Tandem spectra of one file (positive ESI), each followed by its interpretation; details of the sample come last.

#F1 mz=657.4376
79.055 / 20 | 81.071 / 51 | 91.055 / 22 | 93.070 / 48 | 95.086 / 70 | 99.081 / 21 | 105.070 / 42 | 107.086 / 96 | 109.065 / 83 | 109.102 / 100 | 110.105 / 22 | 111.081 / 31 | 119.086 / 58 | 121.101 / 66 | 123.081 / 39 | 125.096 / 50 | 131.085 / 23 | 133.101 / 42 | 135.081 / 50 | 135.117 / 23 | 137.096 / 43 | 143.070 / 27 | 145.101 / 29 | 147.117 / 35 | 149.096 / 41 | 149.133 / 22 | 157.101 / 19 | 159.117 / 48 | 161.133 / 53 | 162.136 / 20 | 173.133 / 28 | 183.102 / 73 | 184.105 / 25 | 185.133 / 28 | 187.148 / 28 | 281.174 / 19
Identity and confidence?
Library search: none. No confident formula. Small ions: 173.133 C13H17+, 161.133 C12H17+, 159.117 C12H15+, 157.101 C12H13+, 149.133 C11H17+, 149.096 C10H13O+, 147.117 C11H15+, 145.101 C11H13+, 143.070 C7H11O3+, 137.096 C9H13O+, 135.117 C10H15+, 135.081 C9H11O+, 133.101 C10H13+, 131.085 C10H11+, 125.096 C8H13O+, 123.081 C8H11O+, 121.101 C9H13+, 119.086 C9H11+, 111.081 C7H11O+, 109.102 C8H13+, 109.065 C7H9O+, 107.086 C8H11+, 105.070 C8H9+, 99.081 C6H11O+, 95.086 C7H11+, 93.070 C7H9+, 91.055 C7H7+, 81.071 C6H9+, 79.055 C6H7+. Often a marker: 91.055 (benzyl or tropylium); isomers are possible. tR 678 s.

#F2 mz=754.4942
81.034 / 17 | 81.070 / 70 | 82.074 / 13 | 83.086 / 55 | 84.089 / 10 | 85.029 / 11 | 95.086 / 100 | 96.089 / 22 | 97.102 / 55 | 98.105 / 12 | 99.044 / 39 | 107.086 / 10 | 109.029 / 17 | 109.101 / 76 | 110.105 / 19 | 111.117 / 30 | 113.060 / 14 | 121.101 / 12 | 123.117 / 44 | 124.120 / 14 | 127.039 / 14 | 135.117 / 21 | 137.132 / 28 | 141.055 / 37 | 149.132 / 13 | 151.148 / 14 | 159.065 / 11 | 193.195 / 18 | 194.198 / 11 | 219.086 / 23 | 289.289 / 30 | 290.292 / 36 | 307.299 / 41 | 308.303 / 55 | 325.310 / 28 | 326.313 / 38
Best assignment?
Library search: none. Tentative formulas, best first: C37H72NO14+ (score 0.51, explains 77%). If right, neutral C37H68O14, [M+NH4]+. Assuming C37H72NO14+: fragment formulas: 325.310 C21H41O2+, 307.299 C21H39O+, 289.289 C21H37+, 219.086 C9H15O6+, 193.195 C14H25+, 159.065 C7H11O4+, 151.148 C11H19+, 149.132 C11H17+, 141.055 C7H9O3+, 137.132 C10H17+, 135.117 C10H15+, 127.039 C6H7O3+, 123.117 C9H15+, 121.101 C9H13+, 113.060 C6H9O2+, 111.117 C8H15+, 109.101 C8H13+, 109.029 C6H5O2+, 107.086 C8H11+, 99.044 C5H7O2+, 97.102 C7H13+, 95.086 C7H11+, 85.029 C4H5O2+, 83.086 C6H11+, 81.070 C6H9+, 81.034 C5H5O+. tR 689 s.

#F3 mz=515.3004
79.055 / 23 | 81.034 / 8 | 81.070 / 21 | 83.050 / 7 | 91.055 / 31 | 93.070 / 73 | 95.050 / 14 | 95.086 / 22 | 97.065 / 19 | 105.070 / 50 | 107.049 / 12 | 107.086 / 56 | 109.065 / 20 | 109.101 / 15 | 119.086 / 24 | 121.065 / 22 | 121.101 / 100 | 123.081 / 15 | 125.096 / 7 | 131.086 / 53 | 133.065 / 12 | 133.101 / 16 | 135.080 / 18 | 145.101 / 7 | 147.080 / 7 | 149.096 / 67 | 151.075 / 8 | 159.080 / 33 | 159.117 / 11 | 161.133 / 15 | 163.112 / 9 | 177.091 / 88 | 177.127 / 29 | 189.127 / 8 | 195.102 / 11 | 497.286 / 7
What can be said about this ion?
Ion C30H43O7+, likely [M+H]+ of C30H42O7; structure open. tR 691 s.
Assigned peaks: 195.102 = C11H15O3+ | 189.127 = C13H17O+ | 177.127 = C12H17O+ | 177.091 = C11H13O2+ | 163.112 = C11H15O+ | 161.133 = C12H17+ | 159.117 = C12H15+ | 159.080 = C11H11O+ | 151.075 = C9H11O2+ | 149.096 = C10H13O+ | 147.080 = C10H11O+ | 145.101 = C11H13+ | 135.080 = C9H11O+ | 133.101 = C10H13+ | 133.065 = C9H9O+ | 131.086 = C10H11+ | 125.096 = C8H13O+ | 123.081 = C8H11O+ | 121.101 = C9H13+ | 121.065 = C8H9O+ | 119.086 = C9H11+ | 109.101 = C8H13+ | 109.065 = C7H9O+ | 107.086 = C8H11+ | 107.049 = C7H7O+ | 105.070 = C8H9+ | 97.065 = C6H9O+ | 95.086 = C7H11+ | 95.050 = C6H7O+ | 93.070 = C7H9+ | 91.055 = C7H7+ | 83.050 = C5H7O+ | 81.070 = C6H9+ | 81.034 = C5H5O+ | 79.055 = C6H7+

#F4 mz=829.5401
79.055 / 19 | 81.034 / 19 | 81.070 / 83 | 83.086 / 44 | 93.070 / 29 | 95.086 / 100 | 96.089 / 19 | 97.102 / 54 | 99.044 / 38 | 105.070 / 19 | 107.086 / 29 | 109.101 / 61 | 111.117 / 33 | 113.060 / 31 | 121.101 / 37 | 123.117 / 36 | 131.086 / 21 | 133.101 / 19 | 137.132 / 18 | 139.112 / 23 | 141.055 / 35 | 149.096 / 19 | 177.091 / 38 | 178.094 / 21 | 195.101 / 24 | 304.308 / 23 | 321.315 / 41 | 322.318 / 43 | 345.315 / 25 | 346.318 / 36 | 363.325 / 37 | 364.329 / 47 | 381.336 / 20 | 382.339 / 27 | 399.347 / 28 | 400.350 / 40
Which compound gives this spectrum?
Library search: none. No confident formula. Small ions: 149.096 C10H13O+, 141.055 C7H9O3+, 139.112 C9H15O+, 137.132 C10H17+, 133.101 C10H13+, 131.086 C10H11+, 123.117 C9H15+, 121.101 C9H13+, 113.060 C6H9O2+, 111.117 C8H15+, 109.101 C8H13+, 107.086 C8H11+, 105.070 C8H9+, 99.044 C5H7O2+, 97.102 C7H13+, 95.086 C7H11+, 93.070 C7H9+, 83.086 C6H11+, 81.070 C6H9+, 81.034 C5H5O+, 79.055 C6H7+. tR 683 s.

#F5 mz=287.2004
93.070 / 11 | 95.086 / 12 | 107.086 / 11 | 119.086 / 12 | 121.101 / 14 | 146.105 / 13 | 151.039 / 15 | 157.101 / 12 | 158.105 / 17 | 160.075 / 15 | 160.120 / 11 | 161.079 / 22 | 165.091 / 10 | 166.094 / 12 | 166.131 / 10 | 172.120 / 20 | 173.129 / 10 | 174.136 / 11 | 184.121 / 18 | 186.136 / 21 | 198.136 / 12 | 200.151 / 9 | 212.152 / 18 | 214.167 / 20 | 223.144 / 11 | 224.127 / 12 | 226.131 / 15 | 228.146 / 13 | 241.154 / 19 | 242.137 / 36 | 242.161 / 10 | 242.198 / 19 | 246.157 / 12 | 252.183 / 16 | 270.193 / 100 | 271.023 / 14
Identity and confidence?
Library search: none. No confident formula. Small ions: 157.101 C12H13+, 121.101 C9H13+, 119.086 C9H11+, 107.086 C8H11+, 95.086 C7H11+, 93.070 C7H9+. tR 704 s.

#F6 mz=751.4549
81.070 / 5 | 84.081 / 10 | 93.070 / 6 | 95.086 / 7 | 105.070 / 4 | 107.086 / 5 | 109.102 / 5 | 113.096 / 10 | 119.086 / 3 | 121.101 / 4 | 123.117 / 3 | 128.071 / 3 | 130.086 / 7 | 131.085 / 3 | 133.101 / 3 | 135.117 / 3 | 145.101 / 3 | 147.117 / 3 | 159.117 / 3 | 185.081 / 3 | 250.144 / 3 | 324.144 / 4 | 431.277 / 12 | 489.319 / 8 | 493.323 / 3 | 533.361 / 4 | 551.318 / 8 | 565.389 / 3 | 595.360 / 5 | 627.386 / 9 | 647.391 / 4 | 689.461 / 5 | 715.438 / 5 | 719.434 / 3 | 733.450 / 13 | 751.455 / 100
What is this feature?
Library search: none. No confident formula. Small ions: 159.117 C12H15+, 147.117 C11H15+, 145.101 C11H13+, 135.117 C10H15+, 133.101 C10H13+, 130.086 C6H12NO2+, 128.071 C6H10NO2+, 123.117 C9H15+, 121.101 C9H13+, 119.086 C9H11+, 113.096 C7H13O+, 109.102 C8H13+, 107.086 C8H11+, 105.070 C8H9+, 95.086 C7H11+, 93.070 C7H9+, 84.081 C5H10N+, 81.070 C6H9+. Often a marker: 84.081 (lysine or pipecolate immonium); isomers are possible. tR 709 s.

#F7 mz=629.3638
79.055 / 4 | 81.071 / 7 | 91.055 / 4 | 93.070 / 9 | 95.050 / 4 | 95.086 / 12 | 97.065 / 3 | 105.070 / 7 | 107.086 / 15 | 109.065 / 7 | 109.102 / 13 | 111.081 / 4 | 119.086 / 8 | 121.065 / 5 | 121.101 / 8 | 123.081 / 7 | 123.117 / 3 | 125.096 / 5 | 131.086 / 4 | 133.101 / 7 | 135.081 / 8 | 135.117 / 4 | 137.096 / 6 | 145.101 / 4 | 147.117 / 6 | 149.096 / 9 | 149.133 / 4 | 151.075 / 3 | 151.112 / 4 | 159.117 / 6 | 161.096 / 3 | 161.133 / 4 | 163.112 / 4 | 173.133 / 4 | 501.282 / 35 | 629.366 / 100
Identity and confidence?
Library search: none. Tentative formulas, best first: C31H53N2O11+ (score 0.44, explains 100%); C29H58O12P+ (score 0.09, explains 100%). Small ions: 173.133 C13H17+, 163.112 C11H15O+, 161.133 C12H17+, 159.117 C12H15+, 151.112 C10H15O+, 149.133 C11H17+, 149.096 C10H13O+, 147.117 C11H15+, 145.101 C11H13+, 137.096 C9H13O+, 135.117 C10H15+, 135.081 C9H11O+, 133.101 C10H13+, 131.086 C10H11+, 125.096 C8H13O+, 123.117 C9H15+, 123.081 C8H11O+, 121.101 C9H13+, 121.065 C8H9O+, 119.086 C9H11+, 111.081 C7H11O+, 109.102 C8H13+, 109.065 C7H9O+, 107.086 C8H11+, 105.070 C8H9+, 97.065 C6H9O+, 95.086 C7H11+, 95.050 C6H7O+, 93.070 C7H9+, 91.055 C7H7+, 81.071 C6H9+, 79.055 C6H7+. tR 708 s.

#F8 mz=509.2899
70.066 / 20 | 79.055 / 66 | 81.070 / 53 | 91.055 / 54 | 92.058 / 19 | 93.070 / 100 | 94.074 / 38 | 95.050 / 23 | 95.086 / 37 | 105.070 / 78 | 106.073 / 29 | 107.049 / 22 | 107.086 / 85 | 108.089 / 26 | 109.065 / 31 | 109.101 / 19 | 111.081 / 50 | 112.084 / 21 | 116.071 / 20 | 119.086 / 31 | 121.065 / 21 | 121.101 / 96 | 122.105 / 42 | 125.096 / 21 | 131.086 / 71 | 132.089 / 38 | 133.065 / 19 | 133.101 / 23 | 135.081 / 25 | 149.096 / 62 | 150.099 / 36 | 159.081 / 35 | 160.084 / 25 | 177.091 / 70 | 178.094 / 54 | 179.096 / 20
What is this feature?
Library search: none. No confident formula. Small ions: 149.096 C10H13O+, 135.081 C9H11O+, 133.101 C10H13+, 131.086 C10H11+, 125.096 C8H13O+, 121.101 C9H13+, 121.065 C8H9O+, 119.086 C9H11+, 116.071 C5H10NO2+, 111.081 C7H11O+, 109.101 C8H13+, 109.065 C7H9O+, 107.086 C8H11+, 107.049 C7H7O+, 105.070 C8H9+, 95.086 C7H11+, 95.050 C6H7O+, 93.070 C7H9+, 91.055 C7H7+, 81.070 C6H9+, 79.055 C6H7+. Often a marker: 91.055 (benzyl or tropylium); isomers are possible. tR 681 s.

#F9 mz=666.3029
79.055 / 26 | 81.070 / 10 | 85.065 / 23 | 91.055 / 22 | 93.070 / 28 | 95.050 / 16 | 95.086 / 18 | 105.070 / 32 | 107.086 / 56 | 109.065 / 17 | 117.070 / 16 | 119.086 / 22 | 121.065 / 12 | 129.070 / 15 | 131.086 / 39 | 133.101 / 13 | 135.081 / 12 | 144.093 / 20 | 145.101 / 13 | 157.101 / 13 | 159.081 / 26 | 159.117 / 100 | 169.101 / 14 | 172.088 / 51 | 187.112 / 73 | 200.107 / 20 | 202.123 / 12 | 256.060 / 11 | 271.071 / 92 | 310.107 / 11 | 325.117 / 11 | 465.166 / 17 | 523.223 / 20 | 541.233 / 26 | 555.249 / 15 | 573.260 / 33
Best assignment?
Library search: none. No confident formula. Small ions: 169.101 C13H13+, 159.117 C12H15+, 157.101 C12H13+, 145.101 C11H13+, 135.081 C9H11O+, 133.101 C10H13+, 131.086 C10H11+, 129.070 C10H9+, 121.065 C8H9O+, 119.086 C9H11+, 117.070 C9H9+, 109.065 C7H9O+, 107.086 C8H11+, 105.070 C8H9+, 95.086 C7H11+, 95.050 C6H7O+, 93.070 C7H9+, 91.055 C7H7+, 85.065 C5H9O+, 81.070 C6H9+, 79.055 C6H7+. Often a marker: 91.055 (benzyl or tropylium); isomers are possible. tR 690 s.

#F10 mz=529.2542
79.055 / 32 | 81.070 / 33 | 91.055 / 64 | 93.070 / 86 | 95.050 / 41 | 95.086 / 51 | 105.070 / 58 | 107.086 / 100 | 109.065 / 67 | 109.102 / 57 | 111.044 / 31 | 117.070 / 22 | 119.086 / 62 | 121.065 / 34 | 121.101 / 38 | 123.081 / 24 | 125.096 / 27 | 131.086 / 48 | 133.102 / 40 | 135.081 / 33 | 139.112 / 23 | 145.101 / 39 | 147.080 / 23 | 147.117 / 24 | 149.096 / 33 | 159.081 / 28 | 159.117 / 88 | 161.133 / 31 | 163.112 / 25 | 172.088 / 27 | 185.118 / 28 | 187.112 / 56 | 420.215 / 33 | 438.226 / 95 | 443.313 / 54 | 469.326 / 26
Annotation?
Ion C28H37N2O8+, likely [M+H]+ of C28H36N2O8; structure open. tR 678 s.
Assigned peaks: 438.226 = C23H34O8+• | 420.215 = C23H32O7+• | 187.112 = C13H15O+ | 185.118 = C10H17O3+ | 172.088 = C12H12O+• | 163.112 = C11H15O+ | 161.133 = C12H17+ | 159.117 = C12H15+ | 159.081 = C11H11O+ | 149.096 = C10H13O+ | 147.117 = C11H15+ | 147.080 = C10H11O+ | 145.101 = C11H13+ | 139.112 = C9H15O+ | 135.081 = C9H11O+ | 133.102 = C10H13+ | 131.086 = C10H11+ | 125.096 = C8H13O+ | 123.081 = C8H11O+ | 121.101 = C9H13+ | 121.065 = C8H9O+ | 119.086 = C9H11+ | 117.070 = C9H9+ | 111.044 = C6H7O2+ | 109.102 = C8H13+ | 109.065 = C7H9O+ | 107.086 = C8H11+ | 105.070 = C8H9+ | 95.086 = C7H11+ | 95.050 = C6H7O+ | 93.070 = C7H9+ | 91.055 = C7H7+ | 81.070 = C6H9+ | 79.055 = C6H7+

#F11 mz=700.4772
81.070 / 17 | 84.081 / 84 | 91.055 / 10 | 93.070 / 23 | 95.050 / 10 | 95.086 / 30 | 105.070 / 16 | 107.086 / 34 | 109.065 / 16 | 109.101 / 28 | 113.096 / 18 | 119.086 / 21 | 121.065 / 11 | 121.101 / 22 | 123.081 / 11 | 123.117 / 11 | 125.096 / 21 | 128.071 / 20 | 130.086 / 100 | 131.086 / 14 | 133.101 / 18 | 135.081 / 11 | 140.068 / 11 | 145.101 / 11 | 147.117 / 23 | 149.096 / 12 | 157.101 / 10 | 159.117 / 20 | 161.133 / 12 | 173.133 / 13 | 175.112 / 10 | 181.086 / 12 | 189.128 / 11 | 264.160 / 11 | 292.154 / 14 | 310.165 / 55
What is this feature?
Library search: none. Tentative formulas, best first: C41H66NO8+ (score 0.65, explains 96%). If right, neutral C41H65NO8, [M+H]+. Assuming C41H66NO8+: main product ions: 310.165 C16H24NO5+, 264.160 C15H22NO3+, 189.128 C13H17O+, 181.086 C10H13O3+, 175.112 C12H15O+, 173.133 C13H17+, 161.133 C12H17+, 159.117 C12H15+, 157.101 C12H13+, 149.096 C10H13O+, 147.117 C11H15+, 145.101 C11H13+, 135.081 C9H11O+, 133.101 C10H13+, 131.086 C10H11+, 130.086 C6H12NO2+, 128.071 C6H10NO2+, 125.096 C8H13O+, 123.117 C9H15+, 123.081 C8H11O+, 121.101 C9H13+, 121.065 C8H9O+, 119.086 C9H11+, 113.096 C7H13O+, 109.101 C8H13+, 109.065 C7H9O+, 107.086 C8H11+, 105.070 C8H9+, 95.086 C7H11+, 95.050 C6H7O+, 93.070 C7H9+, 91.055 C7H7+, 84.081 C5H10N+, 81.070 C6H9+. tR 680 s.

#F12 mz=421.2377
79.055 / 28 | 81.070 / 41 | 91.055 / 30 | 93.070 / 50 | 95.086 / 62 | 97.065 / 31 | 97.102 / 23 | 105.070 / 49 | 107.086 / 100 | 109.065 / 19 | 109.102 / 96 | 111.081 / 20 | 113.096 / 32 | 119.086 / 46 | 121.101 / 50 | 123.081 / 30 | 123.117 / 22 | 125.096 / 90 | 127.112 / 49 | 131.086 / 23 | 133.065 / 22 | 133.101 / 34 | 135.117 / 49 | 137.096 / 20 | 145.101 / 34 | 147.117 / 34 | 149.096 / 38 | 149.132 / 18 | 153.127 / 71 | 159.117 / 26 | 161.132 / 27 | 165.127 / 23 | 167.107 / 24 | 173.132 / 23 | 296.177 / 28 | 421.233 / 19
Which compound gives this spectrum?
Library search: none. Tentative formulas, best first: C27H33O4+ (score 0.83, explains 100%). Assuming C27H33O4+: main product ions: 173.132 C13H17+, 167.107 C10H15O2+, 165.127 C11H17O+, 161.132 C12H17+, 159.117 C12H15+, 153.127 C10H17O+, 149.132 C11H17+, 149.096 C10H13O+, 147.117 C11H15+, 145.101 C11H13+, 137.096 C9H13O+, 135.117 C10H15+, 133.101 C10H13+, 133.065 C9H9O+, 131.086 C10H11+, 127.112 C8H15O+, 125.096 C8H13O+, 123.117 C9H15+, 123.081 C8H11O+, 121.101 C9H13+, 119.086 C9H11+, 113.096 C7H13O+, 111.081 C7H11O+, 109.102 C8H13+, 109.065 C7H9O+, 107.086 C8H11+, 105.070 C8H9+, 97.102 C7H13+, 97.065 C6H9O+, 95.086 C7H11+, 93.070 C7H9+, 91.055 C7H7+, 81.070 C6H9+, 79.055 C6H7+. tR 679 s.

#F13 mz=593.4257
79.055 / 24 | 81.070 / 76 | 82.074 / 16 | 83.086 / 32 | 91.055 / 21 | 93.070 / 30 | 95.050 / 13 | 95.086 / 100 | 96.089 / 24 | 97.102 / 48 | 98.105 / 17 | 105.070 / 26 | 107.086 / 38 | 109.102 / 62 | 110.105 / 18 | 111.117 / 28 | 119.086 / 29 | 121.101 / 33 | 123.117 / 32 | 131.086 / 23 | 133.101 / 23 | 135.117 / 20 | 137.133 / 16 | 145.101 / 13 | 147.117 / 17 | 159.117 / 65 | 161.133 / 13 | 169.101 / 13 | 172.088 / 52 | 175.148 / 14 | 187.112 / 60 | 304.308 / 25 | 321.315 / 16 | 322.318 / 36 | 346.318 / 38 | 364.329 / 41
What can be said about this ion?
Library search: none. No confident formula. Small ions: 169.101 C13H13+, 161.133 C12H17+, 159.117 C12H15+, 147.117 C11H15+, 145.101 C11H13+, 137.133 C10H17+, 135.117 C10H15+, 133.101 C10H13+, 131.086 C10H11+, 123.117 C9H15+, 121.101 C9H13+, 119.086 C9H11+, 111.117 C8H15+, 109.102 C8H13+, 107.086 C8H11+, 105.070 C8H9+, 97.102 C7H13+, 95.086 C7H11+, 95.050 C6H7O+, 93.070 C7H9+, 91.055 C7H7+, 83.086 C6H11+, 81.070 C6H9+, 79.055 C6H7+. Often a marker: 91.055 (benzyl or tropylium); isomers are possible. tR 689 s.

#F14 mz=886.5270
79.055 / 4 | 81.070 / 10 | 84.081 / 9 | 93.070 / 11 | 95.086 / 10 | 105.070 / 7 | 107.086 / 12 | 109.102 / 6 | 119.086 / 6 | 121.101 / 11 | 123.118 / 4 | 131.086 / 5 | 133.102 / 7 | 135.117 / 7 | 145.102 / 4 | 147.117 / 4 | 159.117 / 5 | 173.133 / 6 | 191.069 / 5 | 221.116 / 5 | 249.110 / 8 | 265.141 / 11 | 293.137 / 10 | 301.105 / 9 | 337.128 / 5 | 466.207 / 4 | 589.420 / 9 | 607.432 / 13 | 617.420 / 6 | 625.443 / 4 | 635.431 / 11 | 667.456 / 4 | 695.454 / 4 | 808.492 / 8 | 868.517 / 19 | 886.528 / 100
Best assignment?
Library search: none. No confident formula. Neutral losses: H2O to 868.517. Small ions: 173.133 C13H17+, 159.117 C12H15+, 147.117 C11H15+, 145.102 C11H13+, 135.117 C10H15+, 133.102 C10H13+, 131.086 C10H11+, 123.118 C9H15+, 121.101 C9H13+, 119.086 C9H11+, 109.102 C8H13+, 107.086 C8H11+, 105.070 C8H9+, 95.086 C7H11+, 93.070 C7H9+, 84.081 C5H10N+, 81.070 C6H9+, 79.055 C6H7+. Often a marker: 84.081 (lysine or pipecolate immonium); isomers are possible. tR 709 s.

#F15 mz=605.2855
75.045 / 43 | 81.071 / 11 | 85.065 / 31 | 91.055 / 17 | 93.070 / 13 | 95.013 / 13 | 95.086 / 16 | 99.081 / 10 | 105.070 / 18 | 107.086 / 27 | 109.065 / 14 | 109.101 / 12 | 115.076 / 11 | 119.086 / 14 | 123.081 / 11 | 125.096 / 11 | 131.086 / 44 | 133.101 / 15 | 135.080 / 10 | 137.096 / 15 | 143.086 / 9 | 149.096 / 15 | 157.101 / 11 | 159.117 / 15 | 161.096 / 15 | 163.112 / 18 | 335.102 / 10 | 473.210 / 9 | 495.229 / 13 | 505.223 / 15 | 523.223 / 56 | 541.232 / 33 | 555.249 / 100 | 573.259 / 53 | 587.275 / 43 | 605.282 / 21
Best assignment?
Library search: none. Tentative formulas, best first: C34H41N2O8+ (score 0.74, explains 95%). If right, neutral C34H40N2O8, [M+H]+. Assuming C34H41N2O8+: peaks explained: 587.275 C34H39N2O7+, 573.259 C33H37N2O7+, 555.249 C33H35N2O6+, 523.223 C32H31N2O5+, 505.223 C30H33O7+, 495.229 C31H31N2O4+, 163.112 C11H15O+, 161.096 C11H13O+, 159.117 C12H15+, 157.101 C12H13+, 149.096 C10H13O+, 143.086 C11H11+, 137.096 C9H13O+, 135.080 C9H11O+, 133.101 C10H13+, 131.086 C10H11+, 125.096 C8H13O+, 123.081 C8H11O+, 119.086 C9H11+, 115.076 C6H11O2+, 109.101 C8H13+, 109.065 C7H9O+, 107.086 C8H11+, 105.070 C8H9+, 99.081 C6H11O+, 95.086 C7H11+, 95.013 C5H3O2+, 93.070 C7H9+, 91.055 C7H7+, 85.065 C5H9O+, 81.071 C6H9+, 75.045 C3H7O2+. tR 693 s.

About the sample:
Organism: Streptomyces sp. 11-1-2
Instrument: Q Exactive
Material: agar culture ethyl acetate extract
Genotype: wild type
Strain: 11-1-2
Time: 14 days
Medium: modified maltose-yeast extract-malt extract agar
Project: Metabolomics of plant pathogen Streptomyces sp. 11-1-2
Repository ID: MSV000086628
